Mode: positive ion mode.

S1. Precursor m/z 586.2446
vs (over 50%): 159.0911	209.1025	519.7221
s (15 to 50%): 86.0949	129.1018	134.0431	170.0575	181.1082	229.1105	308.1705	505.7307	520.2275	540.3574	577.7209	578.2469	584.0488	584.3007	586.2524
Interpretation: Low-mass fragments fit 86.0949 C5H12N+. Commonly read as 86.0949 (leucine or isoleucine immonium), though other structures fit. Formula: undetermined. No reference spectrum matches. Elutes at 122 s.

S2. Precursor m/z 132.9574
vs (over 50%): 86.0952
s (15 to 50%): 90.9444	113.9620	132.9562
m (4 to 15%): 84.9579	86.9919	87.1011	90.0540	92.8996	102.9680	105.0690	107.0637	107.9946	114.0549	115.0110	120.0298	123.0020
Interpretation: Formula: undetermined. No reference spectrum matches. Elutes at 83 s.

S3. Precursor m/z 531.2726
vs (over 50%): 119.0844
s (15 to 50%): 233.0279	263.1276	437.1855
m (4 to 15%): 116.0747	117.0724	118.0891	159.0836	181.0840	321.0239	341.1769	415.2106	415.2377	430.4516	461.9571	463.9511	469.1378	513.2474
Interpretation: Low-mass fragments fit 119.0844 C9H11+. Formula: undetermined. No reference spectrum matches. Elutes at 214 s.

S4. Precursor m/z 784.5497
vs (over 50%): 184.0719 [C5H15NO4P+]
s (15 to 50%): 643.5302	784.5557
m (4 to 15%): 105.0713	167.1427 [C11H19O+]	185.0706	207.9964	341.3022 [C21H41O3+]	357.2938	599.5054	625.5291 [C38H74O4P+]	644.5223 [C40H70NO5+]	782.5533	782.5955
w (up to 4%): 121.1017	303.8210	309.2817	339.2904
Interpretation: Best ion formula, uncertain: C43H79NO9P+. Class: Glycerophospholipids. Estimated probability 0.75. Elutes at 561 s.

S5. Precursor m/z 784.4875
vs (over 50%): 184.0732
s (15 to 50%): 185.0759	643.4658	784.4951
m (4 to 15%): 120.9660	124.9993	207.9965 [C3H8NNaO6P+]	603.5302	621.4891	741.4329	780.5531	781.5356	781.5864	782.5720
w (up to 4%): 164.0067	644.4798	742.4369	782.3989
Interpretation: Best ion formula, uncertain: C43H72NNaO8P+. Estimated probability 0.68. Elutes at 609 s.

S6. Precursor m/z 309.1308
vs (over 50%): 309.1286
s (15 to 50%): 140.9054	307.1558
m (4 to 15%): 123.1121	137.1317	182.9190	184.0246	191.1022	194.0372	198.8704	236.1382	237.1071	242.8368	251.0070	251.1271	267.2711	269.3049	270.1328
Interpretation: Low-mass fragments fit 137.1317 C10H17+. Formula: undetermined. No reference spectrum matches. Elutes at 783 s.

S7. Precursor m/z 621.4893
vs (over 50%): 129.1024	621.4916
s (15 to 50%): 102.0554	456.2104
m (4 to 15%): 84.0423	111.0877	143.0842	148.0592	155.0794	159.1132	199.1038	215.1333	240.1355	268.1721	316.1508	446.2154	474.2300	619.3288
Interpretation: Low-mass fragments fit 143.0842 C11H11+, 129.1024 C6H13N2O+, 102.0554 C4H8NO2+. Formula: undetermined. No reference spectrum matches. Elutes at 142 s.

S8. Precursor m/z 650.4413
vs (over 50%): 184.0717 [C5H15NO4P+]
s (15 to 50%): 650.4434
m (4 to 15%): 149.0991	203.1254 [C10H19O4+]	383.7234
w (up to 4%): 171.9960	256.1657	362.8262	374.7984	398.8933	426.2933	512.4071	600.3455	603.0302	645.4702
Interpretation: A weak lead: PC 25:1;O, C33H64NO9P, [M+H]+. Estimated probability 0.58. Elutes at 353 s.

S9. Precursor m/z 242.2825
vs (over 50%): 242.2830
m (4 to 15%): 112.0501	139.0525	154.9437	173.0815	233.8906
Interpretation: Best ion formula, uncertain: C16H36N+. Elutes at 660 s.

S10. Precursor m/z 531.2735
vs (over 50%): 119.0845 [C9H11+]	531.2729 [precursor]
s (15 to 50%): 120.0885	263.1249
m (4 to 15%): 133.0620 [C7H7N3+•]	135.0790 [C9H11O+]	307.1105 [C23H15O+]	397.2001 [C25H25N4O+]	411.1768 [C25H23N4O2+]
w (up to 4%): 130.0737	164.9212	177.0913	187.9904	264.1338	337.1608	412.1792	528.7027
Interpretation: Best ion formula, uncertain: C34H35N4O2+. This ion alone may not settle the call. Estimated probability 0.78. Elutes at 447 s.

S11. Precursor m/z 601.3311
vs (over 50%): 341.3036 [C21H41O3+]
s (15 to 50%): 342.3047	598.3878
m (4 to 15%): 104.1070	137.1308 [C10H17+]	184.0719 [C9H12O4+•]	267.2841	397.7758	416.3284	428.3044	439.1419	538.8585	583.3191 [C27H52O11P+]	584.3228	599.3959
w (up to 4%): 88.0392	89.0578	95.0827
Interpretation: A weak lead: LPI 18:0, C27H53O12P, [M+H]+. Estimated probability 0.52. Elutes at 312 s.

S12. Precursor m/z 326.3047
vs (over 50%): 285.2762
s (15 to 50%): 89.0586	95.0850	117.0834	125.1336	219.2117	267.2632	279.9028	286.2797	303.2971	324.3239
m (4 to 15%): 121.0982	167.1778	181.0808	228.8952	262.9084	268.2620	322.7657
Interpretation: Composition C20H40NO2+; not identified further. Elutes at 540 s.

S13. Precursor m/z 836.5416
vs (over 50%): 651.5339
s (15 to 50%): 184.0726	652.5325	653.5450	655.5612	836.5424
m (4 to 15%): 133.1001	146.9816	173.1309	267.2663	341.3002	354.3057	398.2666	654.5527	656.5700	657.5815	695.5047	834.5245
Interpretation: Composition C46H79NO10P+; not identified further. Elutes at 595 s.

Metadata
Organism or sample type: Mus musculus
Acquired on: maXis
Run details: health: autism spectrum disorder model
Project: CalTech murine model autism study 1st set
